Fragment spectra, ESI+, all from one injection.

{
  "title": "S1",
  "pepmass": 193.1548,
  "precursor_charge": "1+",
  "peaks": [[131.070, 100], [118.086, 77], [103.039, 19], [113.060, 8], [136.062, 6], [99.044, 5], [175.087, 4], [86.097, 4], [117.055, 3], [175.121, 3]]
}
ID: Low-mass fragments fit 118.086 C5H12NO2+. No formula scored well. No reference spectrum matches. Elutes at 38 s.

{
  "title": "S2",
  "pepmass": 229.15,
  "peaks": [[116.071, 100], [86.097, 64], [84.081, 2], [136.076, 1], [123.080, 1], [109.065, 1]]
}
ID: Low-mass fragments fit 86.097 C5H12N+. No formula scored well. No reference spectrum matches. Elutes at 132 s.

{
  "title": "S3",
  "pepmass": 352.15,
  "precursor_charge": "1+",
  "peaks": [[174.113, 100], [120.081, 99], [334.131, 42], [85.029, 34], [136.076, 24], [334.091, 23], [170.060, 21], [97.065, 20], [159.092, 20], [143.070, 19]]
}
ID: Low-mass fragments fit 174.113 C8H16NO3+, 159.092 C10H11N2+, 143.070 C7H11O3+, 136.076 C8H10NO+, 120.081 C8H10N+, 97.065 C6H9O+, 85.029 C4H5O2+. No formula scored well. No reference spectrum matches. Elutes at 142 s.

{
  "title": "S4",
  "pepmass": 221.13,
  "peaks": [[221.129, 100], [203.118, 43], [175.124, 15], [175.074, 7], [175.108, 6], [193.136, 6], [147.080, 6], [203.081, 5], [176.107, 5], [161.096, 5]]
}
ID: No formula scored well. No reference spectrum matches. Elutes at 184 s.

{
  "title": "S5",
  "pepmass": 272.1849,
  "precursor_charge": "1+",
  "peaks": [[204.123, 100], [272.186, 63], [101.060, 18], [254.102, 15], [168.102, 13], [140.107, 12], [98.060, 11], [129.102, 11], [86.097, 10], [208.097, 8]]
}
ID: Low-mass fragments fit 140.107 C8H14NO+, 101.060 C5H9O2+, 98.060 C5H8NO+, 86.097 C5H12N+. No formula scored well. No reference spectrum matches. Elutes at 206 s.

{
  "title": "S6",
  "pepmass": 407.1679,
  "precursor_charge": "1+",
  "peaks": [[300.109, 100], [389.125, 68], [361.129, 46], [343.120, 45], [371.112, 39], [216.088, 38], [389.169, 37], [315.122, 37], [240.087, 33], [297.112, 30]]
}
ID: No formula scored well. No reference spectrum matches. Elutes at 209 s.

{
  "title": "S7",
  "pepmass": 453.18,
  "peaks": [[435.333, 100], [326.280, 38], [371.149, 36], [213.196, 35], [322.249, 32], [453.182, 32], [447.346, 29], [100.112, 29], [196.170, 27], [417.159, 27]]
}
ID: Low-mass fragments fit 100.112 C6H14N+. No formula scored well. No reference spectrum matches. Elutes at 269 s.

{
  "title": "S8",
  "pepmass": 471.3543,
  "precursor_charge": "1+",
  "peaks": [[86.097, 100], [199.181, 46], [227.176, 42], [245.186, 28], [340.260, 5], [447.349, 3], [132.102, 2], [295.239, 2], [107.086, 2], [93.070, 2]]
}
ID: Low-mass fragments fit 86.097 C5H12N+. No formula scored well. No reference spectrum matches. Elutes at 359 s.

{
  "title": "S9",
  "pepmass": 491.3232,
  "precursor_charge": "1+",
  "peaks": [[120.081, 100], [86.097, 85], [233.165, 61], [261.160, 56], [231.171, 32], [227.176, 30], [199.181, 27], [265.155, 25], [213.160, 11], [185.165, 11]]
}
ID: Low-mass fragments fit 120.081 C8H10N+, 86.097 C5H12N+. No formula scored well. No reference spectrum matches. Elutes at 360 s.

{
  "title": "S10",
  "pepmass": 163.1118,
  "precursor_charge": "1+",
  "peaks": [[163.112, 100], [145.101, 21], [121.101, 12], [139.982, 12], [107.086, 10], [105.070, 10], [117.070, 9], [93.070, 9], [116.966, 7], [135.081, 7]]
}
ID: Low-mass fragments fit 135.081 C9H11O+, 121.101 C9H13+, 117.070 C9H9+, 107.086 C8H11+, 105.070 C8H9+, 93.070 C7H9+. No formula scored well. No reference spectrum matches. Elutes at 362 s.

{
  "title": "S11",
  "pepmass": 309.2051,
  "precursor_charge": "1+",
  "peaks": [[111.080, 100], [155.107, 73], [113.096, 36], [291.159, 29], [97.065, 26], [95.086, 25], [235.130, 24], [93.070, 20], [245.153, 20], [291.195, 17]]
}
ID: The ion at 155.107 would be the monomer if this is a proton-bound dimer. Low-mass fragments fit 155.107 C9H15O2+, 113.096 C7H13O+, 111.080 C7H11O+, 97.065 C6H9O+, 95.086 C7H11+, 93.070 C7H9+. No formula scored well. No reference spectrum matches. Elutes at 412 s.

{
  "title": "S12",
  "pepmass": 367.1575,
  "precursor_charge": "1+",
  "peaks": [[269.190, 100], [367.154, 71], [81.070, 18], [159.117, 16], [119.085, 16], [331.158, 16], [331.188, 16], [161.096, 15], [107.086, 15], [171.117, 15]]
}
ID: Low-mass fragments fit 171.117 C13H15+, 159.117 C12H15+, 119.085 C9H11+, 107.086 C8H11+, 81.070 C6H9+. No formula scored well. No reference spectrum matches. Elutes at 446 s.

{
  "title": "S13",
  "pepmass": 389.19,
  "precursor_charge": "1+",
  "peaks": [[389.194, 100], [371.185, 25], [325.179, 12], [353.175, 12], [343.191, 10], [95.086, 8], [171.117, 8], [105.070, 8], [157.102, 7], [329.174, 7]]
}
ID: Low-mass fragments fit 171.117 C13H15+, 105.070 C8H9+, 95.086 C7H11+. No formula scored well. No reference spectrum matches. Elutes at 449 s.

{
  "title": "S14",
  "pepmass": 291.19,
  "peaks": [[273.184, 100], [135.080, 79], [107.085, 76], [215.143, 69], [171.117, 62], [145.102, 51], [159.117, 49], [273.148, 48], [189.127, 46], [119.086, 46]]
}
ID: Low-mass fragments fit 171.117 C13H15+, 159.117 C12H15+, 119.086 C9H11+, 107.085 C8H11+. No formula scored well. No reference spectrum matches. Elutes at 489 s.

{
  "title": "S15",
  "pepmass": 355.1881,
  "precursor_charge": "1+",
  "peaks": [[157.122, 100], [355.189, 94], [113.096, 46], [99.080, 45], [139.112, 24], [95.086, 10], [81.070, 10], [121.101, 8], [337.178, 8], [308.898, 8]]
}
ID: Low-mass fragments fit 157.122 C9H17O2+, 139.112 C9H15O+, 121.101 C9H13+, 113.096 C7H13O+, 99.080 C6H11O+, 95.086 C7H11+, 81.070 C6H9+. No formula scored well. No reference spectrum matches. Elutes at 511 s.

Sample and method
Source given for the study: environmental samples
MS platform: Q Exactive
Material: seawater dissolved organic matter
Method: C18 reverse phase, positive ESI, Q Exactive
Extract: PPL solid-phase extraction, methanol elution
Latitude and longitude as deposited: 34.85 N, 121.41 W
Data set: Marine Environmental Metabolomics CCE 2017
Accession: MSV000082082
